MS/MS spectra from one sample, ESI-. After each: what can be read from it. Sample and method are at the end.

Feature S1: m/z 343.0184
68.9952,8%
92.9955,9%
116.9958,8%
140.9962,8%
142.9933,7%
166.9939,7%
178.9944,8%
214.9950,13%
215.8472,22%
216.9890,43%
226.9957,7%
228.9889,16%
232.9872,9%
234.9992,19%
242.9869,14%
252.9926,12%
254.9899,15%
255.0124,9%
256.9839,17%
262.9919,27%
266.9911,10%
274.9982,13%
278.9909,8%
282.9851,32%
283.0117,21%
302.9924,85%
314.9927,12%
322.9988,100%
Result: Formula: undetermined. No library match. The spectrum may be mixed. Retention 6.5 min. Energy setting: 40.

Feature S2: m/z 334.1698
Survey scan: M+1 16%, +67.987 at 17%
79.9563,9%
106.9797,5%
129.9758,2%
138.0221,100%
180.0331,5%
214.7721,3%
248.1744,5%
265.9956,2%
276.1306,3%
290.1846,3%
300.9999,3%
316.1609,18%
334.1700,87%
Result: Tentative formulas, best first: C15H28NO5S- (46% of fragment height); C17H25N3O2P- (45% of fragment height). If right, neutral C15H29NO5S, [M-H]-. Assuming C15H28NO5S-: fragments: 180.0331 C5H10NO4S-, 138.0221 C3H8NO3S-, 106.9797 C2H3O3S-. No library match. Retention 6.5 min. Energy setting: 40.

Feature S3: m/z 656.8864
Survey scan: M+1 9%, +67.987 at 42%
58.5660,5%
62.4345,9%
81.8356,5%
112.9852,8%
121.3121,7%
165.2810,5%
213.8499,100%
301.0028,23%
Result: Reads as inorganic or metal-containing ion. A better scan would help confirm this. Retention 6.6 min. Energy setting: 40.

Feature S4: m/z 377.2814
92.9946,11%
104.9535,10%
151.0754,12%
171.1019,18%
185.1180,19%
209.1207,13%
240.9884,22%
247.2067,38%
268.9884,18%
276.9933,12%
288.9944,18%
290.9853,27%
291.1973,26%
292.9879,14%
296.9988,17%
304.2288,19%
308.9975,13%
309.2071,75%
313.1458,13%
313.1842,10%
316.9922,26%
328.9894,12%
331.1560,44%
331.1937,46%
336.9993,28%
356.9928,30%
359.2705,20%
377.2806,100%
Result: Formula: undetermined. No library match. The spectrum may be mixed. Retention 6.6 min. Energy setting: 40.

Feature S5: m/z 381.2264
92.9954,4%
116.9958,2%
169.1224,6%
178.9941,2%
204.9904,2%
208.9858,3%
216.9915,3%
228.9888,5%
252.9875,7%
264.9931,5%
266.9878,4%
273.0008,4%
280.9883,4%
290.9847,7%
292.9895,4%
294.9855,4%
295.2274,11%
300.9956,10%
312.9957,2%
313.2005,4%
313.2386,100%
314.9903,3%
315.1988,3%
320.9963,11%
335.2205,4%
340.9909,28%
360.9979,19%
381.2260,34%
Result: Best ion formula, uncertain: C19H34NaO6-. Another ion of the same compound would help confirm this. The spectrum may be mixed. Retention 6.6 min. Energy setting: 40.

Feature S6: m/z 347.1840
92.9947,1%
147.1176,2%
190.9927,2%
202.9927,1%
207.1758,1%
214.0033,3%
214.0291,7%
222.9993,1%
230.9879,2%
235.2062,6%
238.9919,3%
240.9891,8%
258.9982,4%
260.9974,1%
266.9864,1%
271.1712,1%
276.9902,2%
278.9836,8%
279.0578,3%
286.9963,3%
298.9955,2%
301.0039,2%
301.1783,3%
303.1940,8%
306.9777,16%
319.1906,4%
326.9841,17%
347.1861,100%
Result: Formula: undetermined. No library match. The spectrum may be mixed. Retention 6.6 min. Energy setting: 40.

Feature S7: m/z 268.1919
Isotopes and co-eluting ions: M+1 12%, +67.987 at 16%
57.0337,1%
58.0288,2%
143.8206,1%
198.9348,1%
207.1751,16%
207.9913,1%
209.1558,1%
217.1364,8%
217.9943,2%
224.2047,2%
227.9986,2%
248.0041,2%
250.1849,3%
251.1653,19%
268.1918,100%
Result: Formula: undetermined. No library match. Retention 6.6 min. Energy setting: 40.

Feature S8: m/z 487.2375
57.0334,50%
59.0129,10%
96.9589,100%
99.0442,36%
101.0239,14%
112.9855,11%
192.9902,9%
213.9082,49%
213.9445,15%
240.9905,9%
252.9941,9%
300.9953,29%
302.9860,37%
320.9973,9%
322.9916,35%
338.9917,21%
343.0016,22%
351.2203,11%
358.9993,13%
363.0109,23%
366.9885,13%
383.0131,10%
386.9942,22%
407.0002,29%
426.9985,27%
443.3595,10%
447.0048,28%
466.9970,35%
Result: Formula: undetermined. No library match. The spectrum may be mixed. Retention 6.6 min. Energy setting: 40.

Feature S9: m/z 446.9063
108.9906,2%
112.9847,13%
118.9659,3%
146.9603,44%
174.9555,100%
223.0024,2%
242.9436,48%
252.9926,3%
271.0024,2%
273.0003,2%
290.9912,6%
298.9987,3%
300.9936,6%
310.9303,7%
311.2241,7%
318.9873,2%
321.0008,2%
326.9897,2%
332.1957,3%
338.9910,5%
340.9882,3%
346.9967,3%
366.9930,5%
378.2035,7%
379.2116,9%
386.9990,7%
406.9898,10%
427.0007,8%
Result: Reads as inorganic or metal-containing ion. The spectrum may be mixed. Retention 6.6 min. Energy setting: 40.

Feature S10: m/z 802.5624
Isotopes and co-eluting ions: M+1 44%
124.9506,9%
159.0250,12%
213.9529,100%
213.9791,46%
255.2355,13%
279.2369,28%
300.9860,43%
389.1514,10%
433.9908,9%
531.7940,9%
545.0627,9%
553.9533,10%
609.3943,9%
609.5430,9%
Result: Best ion formula, uncertain: C43H81NO10P-. Retention 6.7 min. Energy setting: 40.

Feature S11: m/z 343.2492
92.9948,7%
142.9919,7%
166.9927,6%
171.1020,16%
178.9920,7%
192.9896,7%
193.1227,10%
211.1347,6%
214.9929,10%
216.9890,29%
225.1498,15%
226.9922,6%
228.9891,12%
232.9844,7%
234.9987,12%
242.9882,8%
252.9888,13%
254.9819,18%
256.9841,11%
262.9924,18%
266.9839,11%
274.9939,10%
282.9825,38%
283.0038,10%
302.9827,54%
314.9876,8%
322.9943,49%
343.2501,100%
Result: Formula: undetermined. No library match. The spectrum may be mixed. Retention 6.7 min. Energy setting: 40.

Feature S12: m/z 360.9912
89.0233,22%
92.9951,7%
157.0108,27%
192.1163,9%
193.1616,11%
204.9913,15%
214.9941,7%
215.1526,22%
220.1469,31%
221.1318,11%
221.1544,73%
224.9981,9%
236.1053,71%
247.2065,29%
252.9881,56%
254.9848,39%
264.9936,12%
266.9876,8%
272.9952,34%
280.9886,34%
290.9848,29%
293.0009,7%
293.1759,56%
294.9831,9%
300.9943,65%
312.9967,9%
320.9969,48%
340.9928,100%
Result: Formula: undetermined. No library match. The spectrum may be mixed. Retention 6.7 min. Energy setting: 40.

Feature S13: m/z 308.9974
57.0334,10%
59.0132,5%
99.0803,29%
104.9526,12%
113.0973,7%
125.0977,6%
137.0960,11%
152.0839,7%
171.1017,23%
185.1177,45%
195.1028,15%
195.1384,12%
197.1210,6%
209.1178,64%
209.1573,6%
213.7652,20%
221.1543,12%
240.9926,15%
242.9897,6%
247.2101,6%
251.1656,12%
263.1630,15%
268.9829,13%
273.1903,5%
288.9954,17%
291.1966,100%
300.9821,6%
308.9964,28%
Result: Formula: undetermined. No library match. The spectrum may be mixed. Retention 6.8 min. Energy setting: 40.

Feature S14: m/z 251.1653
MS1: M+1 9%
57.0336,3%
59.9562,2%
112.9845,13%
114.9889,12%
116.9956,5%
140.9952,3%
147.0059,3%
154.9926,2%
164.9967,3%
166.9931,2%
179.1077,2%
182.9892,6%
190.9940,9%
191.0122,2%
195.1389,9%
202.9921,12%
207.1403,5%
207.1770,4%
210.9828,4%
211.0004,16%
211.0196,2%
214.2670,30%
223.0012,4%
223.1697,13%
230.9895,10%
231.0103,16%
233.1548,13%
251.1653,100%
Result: Neutral losses: CO to 223.1697. Formula: undetermined. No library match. Retention 6.8 min. Energy setting: 40.

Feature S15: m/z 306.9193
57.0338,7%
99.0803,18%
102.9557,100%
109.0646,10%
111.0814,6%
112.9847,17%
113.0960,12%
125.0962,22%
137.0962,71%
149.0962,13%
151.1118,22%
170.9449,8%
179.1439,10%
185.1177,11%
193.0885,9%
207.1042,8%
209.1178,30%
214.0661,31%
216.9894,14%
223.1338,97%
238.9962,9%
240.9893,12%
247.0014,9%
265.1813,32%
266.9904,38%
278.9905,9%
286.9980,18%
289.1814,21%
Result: Reads as inorganic or metal-containing ion. A better scan would help confirm this. The spectrum may be mixed. Retention 6.8 min. Energy setting: 40.

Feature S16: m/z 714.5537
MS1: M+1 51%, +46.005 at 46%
59.0127,100% <C2H3O2->
71.0129,47% <C3H3O2->
89.0238,29% <C3H5O3->
101.0233,19% <C4H5O3->
119.0350,52% <C4H7O4->
165.9539,18%
213.7591,51%
300.9723,52%
301.0120,46%
435.7649,22%
534.4964,31%
650.4782,21%
671.1440,20%
714.5563,41% <C40H76NO9- (precursor)>
Result: Probably HexCer 34:1;O3, C40H77NO9, as [M-H]-. A better scan would help confirm this. Retention 6.8 min. Energy setting: 40.

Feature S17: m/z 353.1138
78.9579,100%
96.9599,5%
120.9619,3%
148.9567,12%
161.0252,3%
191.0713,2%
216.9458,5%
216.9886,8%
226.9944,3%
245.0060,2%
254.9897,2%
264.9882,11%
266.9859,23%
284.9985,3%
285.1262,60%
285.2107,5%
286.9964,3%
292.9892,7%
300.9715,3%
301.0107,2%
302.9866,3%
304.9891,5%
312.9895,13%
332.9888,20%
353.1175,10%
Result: Best ion formula, uncertain: C15H23NaO6P-. Another ion of the same compound would help confirm this. The spectrum may be mixed. Retention 6.8 min. Energy setting: 40.

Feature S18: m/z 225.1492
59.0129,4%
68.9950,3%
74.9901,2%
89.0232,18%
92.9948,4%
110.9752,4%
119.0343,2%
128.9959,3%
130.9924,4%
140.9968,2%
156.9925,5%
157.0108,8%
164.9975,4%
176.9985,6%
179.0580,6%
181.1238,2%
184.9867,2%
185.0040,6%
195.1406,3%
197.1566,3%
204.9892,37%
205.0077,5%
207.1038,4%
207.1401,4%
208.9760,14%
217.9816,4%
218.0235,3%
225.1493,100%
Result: Formula: undetermined. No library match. The spectrum may be mixed. Retention 6.9 min. Energy setting: 40.

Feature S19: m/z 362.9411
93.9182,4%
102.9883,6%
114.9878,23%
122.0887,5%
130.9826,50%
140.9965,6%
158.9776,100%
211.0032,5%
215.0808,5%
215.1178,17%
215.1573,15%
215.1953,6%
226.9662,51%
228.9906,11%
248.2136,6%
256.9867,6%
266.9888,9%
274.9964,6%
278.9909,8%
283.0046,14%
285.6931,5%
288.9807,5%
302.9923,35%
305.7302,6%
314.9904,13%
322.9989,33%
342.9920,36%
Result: Reads as inorganic or metal-containing ion. The spectrum may be mixed. Retention 7.0 min. Energy setting: 40.

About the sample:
Organism: Triticum aestivum
Mass spectrometer: Thermo Q Exactive HF-X Orbitrap
Study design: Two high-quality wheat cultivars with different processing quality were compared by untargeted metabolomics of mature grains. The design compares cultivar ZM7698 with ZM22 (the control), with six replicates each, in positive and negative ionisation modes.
Material: grain
Extract: 80% methanol
Strain: Zhoumai 22
Method: negative polarity, C18
Run details: cultivar: ZM22
Project: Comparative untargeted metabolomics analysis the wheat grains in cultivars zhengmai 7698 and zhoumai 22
